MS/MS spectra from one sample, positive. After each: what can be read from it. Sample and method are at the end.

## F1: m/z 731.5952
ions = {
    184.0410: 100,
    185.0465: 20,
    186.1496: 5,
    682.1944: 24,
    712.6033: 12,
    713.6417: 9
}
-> Ion formula probably C41H82N2O6P+. What was isolated is the M+2 isotope of that ion. Observed at 18.4 min.

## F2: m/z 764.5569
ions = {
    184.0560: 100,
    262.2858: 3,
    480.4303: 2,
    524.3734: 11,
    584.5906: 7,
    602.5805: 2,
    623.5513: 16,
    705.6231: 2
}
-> Ion formula probably C44H79NO7P+. A better scan would help confirm this. Observed at 18.2 min.

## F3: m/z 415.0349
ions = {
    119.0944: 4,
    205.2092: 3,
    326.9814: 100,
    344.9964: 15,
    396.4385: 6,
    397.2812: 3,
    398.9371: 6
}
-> Likely inorganic or metal-containing ion. A better scan would help confirm this. Observed at 18.5 min.

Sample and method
Sample origin: Homo sapiens
Study design: Plasma lipidomics of two patient cohorts sampled before and one hour after an intervention: exercise treadmill testing or a planned myocardial infarction. Each patient serves as their own control.
Sample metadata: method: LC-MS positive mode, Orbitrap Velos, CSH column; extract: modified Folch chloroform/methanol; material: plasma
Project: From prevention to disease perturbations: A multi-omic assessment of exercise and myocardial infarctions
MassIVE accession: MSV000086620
